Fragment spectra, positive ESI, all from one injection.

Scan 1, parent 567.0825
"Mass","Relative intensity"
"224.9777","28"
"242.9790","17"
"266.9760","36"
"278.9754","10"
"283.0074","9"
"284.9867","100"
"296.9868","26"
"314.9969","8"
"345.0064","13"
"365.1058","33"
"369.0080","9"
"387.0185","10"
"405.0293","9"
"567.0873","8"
Mass differences fit C6H12O6 to 387.0185, C12H20O10 to 242.9790. Observed at 0.5 min.

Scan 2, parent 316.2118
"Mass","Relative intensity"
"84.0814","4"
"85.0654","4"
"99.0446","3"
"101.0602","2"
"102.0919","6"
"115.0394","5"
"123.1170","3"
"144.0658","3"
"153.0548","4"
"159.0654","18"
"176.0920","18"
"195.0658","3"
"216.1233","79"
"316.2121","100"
[M+H]+ of C16H29NO5; best candidate, uncertain: COC(=O)CCC(=O)OCCN1C(C)(C)CC(O)CC1(C)C. (p = 0.66). Observed at 1.0 min.
Ranked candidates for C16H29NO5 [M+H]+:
  COC(=O)CCC(=O)OCCN1C(C)(C)CC(O)CC1(C)C, p=0.66
  C=C(CC(=O)OC)OOCCN1C(C)(C)CC(O)CC1(C)C, p=0.06
  COC(=O)CCC(=O)OCCN1C(C)(C)CCC(O)C1(C)C, p=0.03
  none of these, p=0.25
Peak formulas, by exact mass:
  m/z 84.0814 C5H10N+
  m/z 85.0654 C5H9O+
  m/z 99.0446 C5H7O2+
  m/z 102.0919 C5H12NO+
  m/z 115.0394 C5H7O3+
  m/z 153.0548 C8H9O3+ loss of C8H21NO2
  m/z 159.0654 C7H11O4+ loss of C9H19NO
  m/z 176.0920 C7H14NO4+ loss of C9H16O
  m/z 216.1233 C10H18NO4+ loss of C6H12O
  m/z 316.2121 C16H30NO5+ (precursor)

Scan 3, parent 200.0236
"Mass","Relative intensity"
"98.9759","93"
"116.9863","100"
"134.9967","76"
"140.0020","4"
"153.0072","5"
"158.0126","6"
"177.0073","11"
Reads as inorganic or metal-containing ion. (p = 0.80). Observed at 0.3 min.

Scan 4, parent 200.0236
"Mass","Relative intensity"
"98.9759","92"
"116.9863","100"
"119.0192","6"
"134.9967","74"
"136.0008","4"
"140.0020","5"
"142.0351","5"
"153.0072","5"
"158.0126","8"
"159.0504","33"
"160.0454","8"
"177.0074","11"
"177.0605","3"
Reads as inorganic or metal-containing ion. (p = 0.80). Observed at 0.4 min.

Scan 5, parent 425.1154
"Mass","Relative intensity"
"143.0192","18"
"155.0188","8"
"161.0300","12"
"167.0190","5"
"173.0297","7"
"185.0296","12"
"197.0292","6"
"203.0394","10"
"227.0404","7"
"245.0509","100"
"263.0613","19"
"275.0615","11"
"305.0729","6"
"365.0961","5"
Mass differences fit C6H10O5 to 263.0613, C6H12O6 to 245.0509. Observed at 0.6 min.

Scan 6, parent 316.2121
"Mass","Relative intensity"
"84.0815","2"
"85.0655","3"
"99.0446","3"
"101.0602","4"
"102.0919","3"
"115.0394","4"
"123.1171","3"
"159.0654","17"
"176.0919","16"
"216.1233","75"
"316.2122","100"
[M+H]+ of C16H29NO5; best candidate, uncertain: COC(=O)CCC(=O)OCCN1C(C)(C)CC(O)CC1(C)C. (p = 0.66). Observed at 0.8 min.
Ranked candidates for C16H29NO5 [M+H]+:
  COC(=O)CCC(=O)OCCN1C(C)(C)CC(O)CC1(C)C, p=0.66
  C=C(CC(=O)OC)OOCCN1C(C)(C)CC(O)CC1(C)C, p=0.06
  COC(=O)CCC(=O)OCCN1C(C)(C)CCC(O)C1(C)C, p=0.03
  none of these, p=0.25
Peak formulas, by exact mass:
  m/z 101.0602 C5H9O2+
  m/z 115.0394 C5H7O3+
  m/z 159.0654 C7H11O4+ loss of C9H19NO
  m/z 176.0919 C7H14NO4+ loss of C9H16O
  m/z 216.1233 C10H18NO4+ loss of C6H12O
  m/z 316.2122 C16H30NO5+ (precursor)

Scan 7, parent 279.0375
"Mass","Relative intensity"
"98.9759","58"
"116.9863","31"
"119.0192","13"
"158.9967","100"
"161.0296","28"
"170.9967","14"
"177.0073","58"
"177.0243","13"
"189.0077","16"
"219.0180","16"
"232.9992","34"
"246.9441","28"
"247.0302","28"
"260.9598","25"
Mass differences fit C2H4O2 to 219.0180. Observed at 0.5 min.

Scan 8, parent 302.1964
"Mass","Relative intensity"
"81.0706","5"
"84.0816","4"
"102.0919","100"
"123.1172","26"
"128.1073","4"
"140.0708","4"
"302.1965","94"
[M+H]+ of C15H27NO5; best candidate, uncertain: CC1(C)CC(OC(=O)CCC(=O)O)CC(C)(C)N1CCO. (p = 0.66). Observed at 1.0 min.
Ranked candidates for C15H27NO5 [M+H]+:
  CC1(C)CC(OC(=O)CCC(=O)O)CC(C)(C)N1CCO, p=0.66
  CC1(C)CC(O)CC(C)(C)N1CCOC(=O)CCC(=O)O, p=0.05
  CCON1C(C)(C)CC(OC(=O)CCC(=O)O)CC1(C)C, p=0.04
  CC(O)N1C(C)(C)CC(OC(=O)CCC(=O)O)CC1(C)C, p=0.03
  none of these, p=0.22
Peak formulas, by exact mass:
  m/z 81.0706 C6H9+
  m/z 102.0919 C5H12NO+
  m/z 123.1172 C9H15+ loss of C6H13NO5
  m/z 302.1965 C15H28NO5+ (precursor)

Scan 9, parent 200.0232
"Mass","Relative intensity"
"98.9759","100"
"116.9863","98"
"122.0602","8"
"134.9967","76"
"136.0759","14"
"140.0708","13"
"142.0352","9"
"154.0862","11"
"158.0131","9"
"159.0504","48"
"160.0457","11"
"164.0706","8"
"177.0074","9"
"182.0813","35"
Likely calcium adduct ion: CaC6H10NO4+. (p = 0.93). Observed at 0.8 min.

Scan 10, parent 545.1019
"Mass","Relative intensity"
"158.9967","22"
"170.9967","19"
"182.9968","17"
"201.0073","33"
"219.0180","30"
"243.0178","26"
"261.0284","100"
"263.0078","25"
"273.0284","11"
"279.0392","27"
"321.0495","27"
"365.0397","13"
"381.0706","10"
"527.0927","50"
Mass differences fit H2O to 527.0927, C6H12O6 to 365.0397. Ranked ion formulas (unconfirmed): C28H21N2O8S+ 0.29; C19H26KN2O14+ 0.08. Observed at 0.5 min.

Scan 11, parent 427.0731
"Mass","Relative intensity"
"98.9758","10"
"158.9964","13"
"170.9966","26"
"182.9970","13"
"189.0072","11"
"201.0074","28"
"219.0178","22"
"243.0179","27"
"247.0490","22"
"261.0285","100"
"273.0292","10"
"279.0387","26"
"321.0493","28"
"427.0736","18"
Reads as metal adduct ion. (p = 0.58). Observed at 0.6 min.

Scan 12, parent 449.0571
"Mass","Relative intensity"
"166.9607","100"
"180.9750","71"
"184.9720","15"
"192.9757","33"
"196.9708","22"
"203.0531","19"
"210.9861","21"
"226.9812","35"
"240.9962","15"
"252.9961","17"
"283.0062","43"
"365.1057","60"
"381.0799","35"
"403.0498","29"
Unassigned. Observed at 0.5 min.

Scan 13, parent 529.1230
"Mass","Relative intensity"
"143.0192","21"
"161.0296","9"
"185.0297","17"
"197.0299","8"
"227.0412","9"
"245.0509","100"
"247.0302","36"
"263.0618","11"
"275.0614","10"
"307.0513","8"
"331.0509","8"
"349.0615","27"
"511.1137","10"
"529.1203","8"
Mass differences fit H2O to 511.1137, C6H12O6 to 349.0615. Ranked ion formulas (unconfirmed): C26H22N2NaO9+ 0.10. Observed at 0.6 min.

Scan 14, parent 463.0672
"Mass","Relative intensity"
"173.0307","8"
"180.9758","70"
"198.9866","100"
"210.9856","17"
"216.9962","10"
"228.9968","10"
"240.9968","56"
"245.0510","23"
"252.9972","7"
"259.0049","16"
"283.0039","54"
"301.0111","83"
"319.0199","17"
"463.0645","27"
Mass differences fit C6H12O6 to 283.0039. Ranked ion formulas (unconfirmed): C19H20NaO10S+ 0.21. Observed at 0.6 min.

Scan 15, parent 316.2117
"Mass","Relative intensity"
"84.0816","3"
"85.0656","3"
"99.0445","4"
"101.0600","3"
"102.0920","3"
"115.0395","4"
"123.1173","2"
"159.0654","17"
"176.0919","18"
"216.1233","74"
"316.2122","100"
[M+H]+ of C16H29NO5; best candidate, uncertain: COC(=O)CCC(=O)OCCN1C(C)(C)CC(O)CC1(C)C. (p = 0.66). Observed at 0.9 min.
Ranked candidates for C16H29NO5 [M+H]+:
  COC(=O)CCC(=O)OCCN1C(C)(C)CC(O)CC1(C)C, p=0.66
  C=C(CC(=O)OC)OOCCN1C(C)(C)CC(O)CC1(C)C, p=0.06
  COC(=O)CCC(=O)OCCN1C(C)(C)CCC(O)C1(C)C, p=0.03
  none of these, p=0.25
Peak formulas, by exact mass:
  m/z 85.0656 C5H9O+
  m/z 99.0445 C5H7O2+
  m/z 102.0920 C5H12NO+
  m/z 115.0395 C5H7O3+
  m/z 159.0654 C7H11O4+ loss of C9H19NO
  m/z 176.0919 C7H14NO4+ loss of C9H16O
  m/z 216.1233 C10H18NO4+ loss of C6H12O
  m/z 316.2122 C16H30NO5+ (precursor)

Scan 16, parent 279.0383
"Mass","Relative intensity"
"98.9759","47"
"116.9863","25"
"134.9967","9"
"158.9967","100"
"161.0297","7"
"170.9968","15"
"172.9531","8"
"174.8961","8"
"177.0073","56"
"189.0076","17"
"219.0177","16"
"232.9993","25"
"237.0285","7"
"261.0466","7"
Reads as metal adduct ion. (p = 0.51). Observed at 0.4 min.

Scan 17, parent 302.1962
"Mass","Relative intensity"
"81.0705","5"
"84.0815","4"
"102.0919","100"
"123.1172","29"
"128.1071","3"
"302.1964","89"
[M+H]+ of C15H27NO5; best candidate, uncertain: CC1(C)CC(OC(=O)CCC(=O)O)CC(C)(C)N1CCO. (p = 0.66). Observed at 0.9 min.
Ranked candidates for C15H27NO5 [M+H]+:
  CC1(C)CC(OC(=O)CCC(=O)O)CC(C)(C)N1CCO, p=0.66
  CC1(C)CC(O)CC(C)(C)N1CCOC(=O)CCC(=O)O, p=0.05
  CCON1C(C)(C)CC(OC(=O)CCC(=O)O)CC1(C)C, p=0.04
  CC(O)N1C(C)(C)CC(OC(=O)CCC(=O)O)CC1(C)C, p=0.03
  none of these, p=0.22
Peak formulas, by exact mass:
  m/z 81.0705 C6H9+
  m/z 102.0919 C5H12NO+
  m/z 123.1172 C9H15+ loss of C6H13NO5
  m/z 302.1964 C15H28NO5+ (precursor)

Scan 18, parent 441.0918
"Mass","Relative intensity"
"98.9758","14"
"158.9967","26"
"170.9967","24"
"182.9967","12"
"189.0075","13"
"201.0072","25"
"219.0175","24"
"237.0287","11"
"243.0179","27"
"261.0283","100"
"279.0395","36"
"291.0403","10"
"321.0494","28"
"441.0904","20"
Reads as metal adduct ion. (p = 0.61). Observed at 0.6 min.

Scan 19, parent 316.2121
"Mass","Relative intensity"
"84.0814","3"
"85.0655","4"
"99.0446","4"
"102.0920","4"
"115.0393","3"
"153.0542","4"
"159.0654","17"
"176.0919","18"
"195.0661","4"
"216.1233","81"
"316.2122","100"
[M+H]+ of C16H29NO5; best candidate, uncertain: COC(=O)CCC(=O)OCCN1C(C)(C)CC(O)CC1(C)C. (p = 0.66). Observed at 1.0 min.
Ranked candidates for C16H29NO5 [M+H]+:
  COC(=O)CCC(=O)OCCN1C(C)(C)CC(O)CC1(C)C, p=0.66
  C=C(CC(=O)OC)OOCCN1C(C)(C)CC(O)CC1(C)C, p=0.06
  COC(=O)CCC(=O)OCCN1C(C)(C)CCC(O)C1(C)C, p=0.03
  none of these, p=0.25
Peak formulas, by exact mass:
  m/z 85.0655 C5H9O+
  m/z 99.0446 C5H7O2+
  m/z 102.0920 C5H12NO+
  m/z 115.0393 C5H7O3+
  m/z 153.0542 C8H9O3+ loss of C8H21NO2
  m/z 159.0654 C7H11O4+ loss of C9H19NO
  m/z 176.0919 C7H14NO4+ loss of C9H16O
  m/z 216.1233 C10H18NO4+ loss of C6H12O
  m/z 316.2122 C16H30NO5+ (precursor)

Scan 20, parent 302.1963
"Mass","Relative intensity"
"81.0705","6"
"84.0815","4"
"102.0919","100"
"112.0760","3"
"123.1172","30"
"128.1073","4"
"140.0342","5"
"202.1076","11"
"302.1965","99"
[M+H]+ of C15H27NO5; best candidate, uncertain: CC1(C)CC(OC(=O)CCC(=O)O)CC(C)(C)N1CCO. (p = 0.63). Observed at 0.7 min.
Ranked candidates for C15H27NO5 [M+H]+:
  CC1(C)CC(OC(=O)CCC(=O)O)CC(C)(C)N1CCO, p=0.63
  CC1(C)CC(O)CC(C)(C)N1CCOC(=O)CCC(=O)O, p=0.05
  CCON1C(C)(C)CC(OC(=O)CCC(=O)O)CC1(C)C, p=0.04
  CC(O)N1C(C)(C)CC(OC(=O)CCC(=O)O)CC1(C)C, p=0.03
  none of these, p=0.25
Peak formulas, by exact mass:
  m/z 81.0705 C6H9+
  m/z 102.0919 C5H12NO+
  m/z 123.1172 C9H15+ loss of C6H13NO5
  m/z 128.1073 C7H14NO+ loss of C8H14O4
  m/z 140.0342 C6H6NO3+ loss of C9H22O2
  m/z 202.1076 C9H16NO4+ loss of C6H12O
  m/z 302.1965 C15H28NO5+ (precursor)

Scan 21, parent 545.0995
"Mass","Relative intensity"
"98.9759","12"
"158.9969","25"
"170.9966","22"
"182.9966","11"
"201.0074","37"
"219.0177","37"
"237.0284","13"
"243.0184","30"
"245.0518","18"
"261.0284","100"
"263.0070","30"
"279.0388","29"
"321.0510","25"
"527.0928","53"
Mass differences fit H2O to 527.0928. Ranked ion formulas (unconfirmed): C28H21N2O8S+ 0.10. Observed at 0.6 min.

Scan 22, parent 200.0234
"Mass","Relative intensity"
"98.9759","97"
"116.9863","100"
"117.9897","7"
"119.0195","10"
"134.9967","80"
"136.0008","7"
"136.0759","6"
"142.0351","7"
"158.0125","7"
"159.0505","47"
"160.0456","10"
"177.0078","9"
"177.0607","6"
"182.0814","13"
Likely calcium adduct ion: CaC6H10NO4+. (p = 0.93). Observed at 0.7 min.

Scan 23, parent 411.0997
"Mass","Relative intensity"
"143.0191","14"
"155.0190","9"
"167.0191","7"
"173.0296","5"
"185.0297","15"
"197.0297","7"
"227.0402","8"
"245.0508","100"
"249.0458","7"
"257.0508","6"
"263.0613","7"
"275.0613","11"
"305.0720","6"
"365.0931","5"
Ranked ion formulas (unconfirmed): C12H19N4O12+ 0.31. Observed at 0.4 min.

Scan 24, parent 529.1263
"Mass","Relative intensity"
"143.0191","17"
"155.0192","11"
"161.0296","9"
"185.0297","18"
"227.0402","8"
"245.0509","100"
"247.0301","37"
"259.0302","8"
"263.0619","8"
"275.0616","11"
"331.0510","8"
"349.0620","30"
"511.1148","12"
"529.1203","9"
Mass differences fit H2O to 511.1148, C6H12O6 to 349.0620. Ranked ion formulas (unconfirmed): C26H26O10P+ 0.36; C16H25N4O16+ 0.15. Observed at 0.5 min.

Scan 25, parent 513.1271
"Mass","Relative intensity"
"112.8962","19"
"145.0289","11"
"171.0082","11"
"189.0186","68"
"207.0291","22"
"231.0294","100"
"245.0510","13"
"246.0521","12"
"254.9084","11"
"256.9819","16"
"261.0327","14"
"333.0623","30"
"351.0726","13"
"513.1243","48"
Mass differences fit C6H12O6 to 333.0623. Observed at 0.4 min.

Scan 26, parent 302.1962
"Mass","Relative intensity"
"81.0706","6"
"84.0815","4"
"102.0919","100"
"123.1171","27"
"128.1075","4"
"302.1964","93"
[M+H]+ of C15H27NO5; best candidate, uncertain: CC1(C)CC(OC(=O)CCC(=O)O)CC(C)(C)N1CCO. (p = 0.65). Observed at 0.8 min.
Ranked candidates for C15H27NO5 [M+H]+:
  CC1(C)CC(OC(=O)CCC(=O)O)CC(C)(C)N1CCO, p=0.65
  CC1(C)CC(O)CC(C)(C)N1CCOC(=O)CCC(=O)O, p=0.05
  CCON1C(C)(C)CC(OC(=O)CCC(=O)O)CC1(C)C, p=0.04
  CC(O)N1C(C)(C)CC(OC(=O)CCC(=O)O)CC1(C)C, p=0.03
  none of these, p=0.23
Peak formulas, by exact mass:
  m/z 81.0706 C6H9+
  m/z 102.0919 C5H12NO+
  m/z 123.1171 C9H15+ loss of C6H13NO5
  m/z 128.1075 C7H14NO+ loss of C8H14O4
  m/z 302.1964 C15H28NO5+ (precursor)

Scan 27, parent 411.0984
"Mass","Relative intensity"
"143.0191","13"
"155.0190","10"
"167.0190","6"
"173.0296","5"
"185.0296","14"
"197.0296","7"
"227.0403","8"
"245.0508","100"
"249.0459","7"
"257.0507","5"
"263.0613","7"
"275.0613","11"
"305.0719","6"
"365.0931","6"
Ranked ion formulas (unconfirmed): C16H19N4O7S+ 0.10; C12H19N4O12+ 0.09. Observed at 0.5 min.

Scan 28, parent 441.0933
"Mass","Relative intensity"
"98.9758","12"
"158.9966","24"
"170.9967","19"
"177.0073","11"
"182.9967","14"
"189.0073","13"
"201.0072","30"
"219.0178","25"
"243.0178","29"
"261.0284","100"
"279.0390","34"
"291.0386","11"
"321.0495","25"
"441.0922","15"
Reads as metal adduct ion. (p = 0.61). Observed at 0.4 min.

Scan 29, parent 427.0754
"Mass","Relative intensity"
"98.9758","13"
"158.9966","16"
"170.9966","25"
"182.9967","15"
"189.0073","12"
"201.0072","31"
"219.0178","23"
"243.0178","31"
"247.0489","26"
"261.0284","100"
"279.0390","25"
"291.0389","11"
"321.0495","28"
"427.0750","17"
Reads as metal adduct ion. (p = 0.58). Observed at 0.4 min.

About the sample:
Source: Psychotria insularum
Mass spectrometer: Q Exactive
Preparation in this study: Samples incubated with metal mix (500 uM or 1 mM iron) and analysed by LC-MS/MS on a Q Exactive.
Run details: treatment: no metal added; material: leaf extract
Project: 10142020 Fe binding compounds
Accession: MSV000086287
